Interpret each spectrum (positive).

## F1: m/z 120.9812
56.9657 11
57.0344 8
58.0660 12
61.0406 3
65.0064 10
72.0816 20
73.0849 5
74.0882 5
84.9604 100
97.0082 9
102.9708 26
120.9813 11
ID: Neutral losses: H2O to 102.9708, 2 H2O to 84.9604, CH2O2 + H2O to 56.9657. RT = 65 s

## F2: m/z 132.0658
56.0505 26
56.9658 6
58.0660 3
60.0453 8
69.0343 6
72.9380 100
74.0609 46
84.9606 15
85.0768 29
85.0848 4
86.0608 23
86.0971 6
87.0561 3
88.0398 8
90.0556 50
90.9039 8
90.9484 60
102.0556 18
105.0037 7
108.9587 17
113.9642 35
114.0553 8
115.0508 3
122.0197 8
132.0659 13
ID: The ion is C5H10NO3+. May be an in-source fragment. RT = 62 s

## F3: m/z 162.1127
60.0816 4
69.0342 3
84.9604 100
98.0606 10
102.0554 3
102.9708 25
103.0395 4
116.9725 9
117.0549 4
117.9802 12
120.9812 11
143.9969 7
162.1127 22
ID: The ion is C7H16NO3+. A better scan would help confirm this. Much of the strong signal is not assigned to this ion. RT = 68 s

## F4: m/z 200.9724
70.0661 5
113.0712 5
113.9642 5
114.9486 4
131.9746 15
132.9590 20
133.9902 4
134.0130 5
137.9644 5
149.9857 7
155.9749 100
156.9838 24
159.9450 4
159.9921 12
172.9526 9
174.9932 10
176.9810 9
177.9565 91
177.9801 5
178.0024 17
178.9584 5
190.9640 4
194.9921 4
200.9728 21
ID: Likely inorganic or metal-containing ion. Estimated probability 0.80. RT = 64 s

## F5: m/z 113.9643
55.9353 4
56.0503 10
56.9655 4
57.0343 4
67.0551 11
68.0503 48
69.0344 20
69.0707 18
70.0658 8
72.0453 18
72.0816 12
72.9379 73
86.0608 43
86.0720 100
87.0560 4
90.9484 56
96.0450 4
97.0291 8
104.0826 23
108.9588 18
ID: Likely iron adduct ion: FeC2H4NO+. Estimated probability 0.97. RT = 68 s

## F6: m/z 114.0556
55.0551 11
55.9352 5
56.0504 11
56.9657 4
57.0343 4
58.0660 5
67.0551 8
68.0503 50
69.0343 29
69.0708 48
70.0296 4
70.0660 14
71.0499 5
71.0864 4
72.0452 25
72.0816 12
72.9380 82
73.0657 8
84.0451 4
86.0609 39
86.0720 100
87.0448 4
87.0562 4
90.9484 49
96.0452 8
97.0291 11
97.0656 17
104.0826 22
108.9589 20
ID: The ion is C5H8NO2+. RT = 68 s

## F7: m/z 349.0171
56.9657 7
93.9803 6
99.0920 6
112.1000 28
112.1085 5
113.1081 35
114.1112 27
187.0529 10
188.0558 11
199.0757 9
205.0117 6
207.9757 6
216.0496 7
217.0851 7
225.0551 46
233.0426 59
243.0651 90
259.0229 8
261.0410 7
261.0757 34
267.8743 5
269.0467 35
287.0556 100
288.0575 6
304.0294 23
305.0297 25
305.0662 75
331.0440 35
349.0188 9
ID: Neutral losses: CO2 to 305.0297. Low-mass fragments fit 113.1081 C6H13N2+, 99.0920 C5H11N2+. RT = 62 s

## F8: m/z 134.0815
56.0504 99 C3H6N+ loss of C2H6O3
56.9657 29
57.0343 3
58.0660 14 C3H8N+ loss of C2H4O3
60.0453 42 C2H6NO+ loss of C3H6O2
69.0343 4
70.0660 11 C4H8N+ loss of CH2O2 + H2O
71.0500 14 C4H7O+ loss of CH5NO2
74.0245 6 C2H4NO2+ loss of C3H8O
74.0607 4 C3H8NO+ loss of C2H4O2
84.0454 5 C4H6NO+ loss of CH6O2
88.0400 100 C3H6NO2+ loss of C2H6O
88.0764 96 C4H10NO+ loss of CH2O2
88.9532 26
89.0801 4
93.0747 11
97.0082 16
102.0555 72 C4H8NO2+ loss of CH4O
106.0656 3
106.9638 4
117.0787 4
125.0032 3
131.9742 4
134.0807 26 precursor
ID: Tentatively 2-amino-4-methoxybutanoic acid, COCCC(N)C(=O)O (C5H11NO3, [M+H]+). Estimated probability 0.68. RT = 61 s.
Possible structures for C5H11NO3 [M+H]+ (probability): 2-amino-4-methoxybutanoic acid, COCCC(N)C(=O)O, p=0.68; O-methyl-threonine, COC(C)C(N)C(=O)O, p=0.05; other, p=0.27

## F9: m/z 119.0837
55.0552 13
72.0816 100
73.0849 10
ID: Low-mass fragments fit 72.0816 C4H10N+, 55.0552 C4H7+. RT = 67 s

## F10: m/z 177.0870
56.0504 27 C3H6N+
72.0452 20 C3H6NO+
84.0451 6 C4H6NO+ loss of C2H7NO3
85.0485 7
88.0400 8 C3H6NO2+ loss of C3H7NO2
102.0555 100 C4H8NO2+ loss of C2H5NO2
103.0588 5
113.9642 12
115.9797 3
130.0502 3
131.0537 5
131.0818 7 C5H11N2O2+ loss of CH2O2
131.9744 16
141.9591 3
149.9850 6
159.9699 6
160.0610 4
177.0873 8 precursor
ID: Tentatively Ethylenediaminediacetic acid, O=C(O)CNCCNCC(=O)O (C6H12N2O4, [M+H]+). Likely class: Carboxylic acids and derivatives. Estimated probability 0.67. RT = 66 s.
Possible structures for C6H12N2O4 [M+H]+ (probability): Ethylenediaminediacetic acid, O=C(O)CNCCNCC(=O)O, p=0.67; 2-[2-aminoethyl(carboxymethyl)amino]acetic acid, NCCN(CC(=O)O)CC(=O)O, p=0.11; other, p=0.22

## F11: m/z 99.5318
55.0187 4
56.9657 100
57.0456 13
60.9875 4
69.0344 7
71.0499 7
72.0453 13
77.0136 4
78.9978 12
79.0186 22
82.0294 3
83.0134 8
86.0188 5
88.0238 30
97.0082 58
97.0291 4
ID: No confident match or formula. RT = 65 s

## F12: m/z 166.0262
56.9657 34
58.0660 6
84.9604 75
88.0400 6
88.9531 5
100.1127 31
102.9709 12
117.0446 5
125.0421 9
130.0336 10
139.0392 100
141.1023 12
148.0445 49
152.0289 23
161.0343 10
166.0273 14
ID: The ion is C6H9KNO2+. Another ion of the same compound would help confirm this. RT = 62 s

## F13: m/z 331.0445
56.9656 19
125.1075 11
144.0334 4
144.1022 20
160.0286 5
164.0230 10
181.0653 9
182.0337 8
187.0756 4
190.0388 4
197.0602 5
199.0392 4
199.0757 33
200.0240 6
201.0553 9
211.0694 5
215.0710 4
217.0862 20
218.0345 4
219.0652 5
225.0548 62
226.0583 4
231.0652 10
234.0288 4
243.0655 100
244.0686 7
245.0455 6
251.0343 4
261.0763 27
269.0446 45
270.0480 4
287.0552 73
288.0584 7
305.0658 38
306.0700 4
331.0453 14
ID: Tentative formulas, best first: C10H12N4O7P+ (72% of fragment height). Neutral losses: CO2 to 287.0552. Low-mass fragments fit 125.1075 C7H13N2+. RT = 62 s

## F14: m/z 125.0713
56.0504 2 C3H6N+ loss of C3H3NO
56.9656 2
81.0454 2
84.0450 2 C4H6NO+ loss of C2H3N
84.9604 20
96.0688 34
97.0083 4
97.0766 46 C5H9N2+ loss of CO
98.0799 2
102.9709 2
125.0713 100 precursor
ID: Tentative composition C6H9N2O+. Estimated probability 0.74. RT = 63 s

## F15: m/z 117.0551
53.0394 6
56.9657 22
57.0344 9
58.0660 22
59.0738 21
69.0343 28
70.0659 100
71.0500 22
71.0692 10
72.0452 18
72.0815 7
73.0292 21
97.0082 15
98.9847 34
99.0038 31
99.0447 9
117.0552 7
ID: Neutral losses: CH2O2 to 71.0500. Low-mass fragments fit 73.0292 C3H5O2+, 72.0452 C3H6NO+, 71.0500 C4H7O+, 69.0343 C4H5O+, 57.0344 C3H5O+, 53.0394 C4H5+. RT = 61 s

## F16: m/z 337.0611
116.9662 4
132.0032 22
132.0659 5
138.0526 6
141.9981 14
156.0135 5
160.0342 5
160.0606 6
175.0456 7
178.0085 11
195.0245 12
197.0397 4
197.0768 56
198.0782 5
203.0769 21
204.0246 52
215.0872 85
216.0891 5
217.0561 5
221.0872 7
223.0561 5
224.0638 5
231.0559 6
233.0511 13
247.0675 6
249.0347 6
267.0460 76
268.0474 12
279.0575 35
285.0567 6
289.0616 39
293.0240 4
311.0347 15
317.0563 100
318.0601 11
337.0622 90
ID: Neutral losses: HF to 317.0563. Low-mass fragments fit 132.0659 C5H10NO3+. RT = 68 s

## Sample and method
Organism: Equus caballus
Method: dd-MS2 acquisition
Health: equine metabolic syndrome (EMS treated group)
Material: blood plasma
Study: Metabolomics Workbench ST000244 - GNPS - Metabolomic Diagnosis in Horse
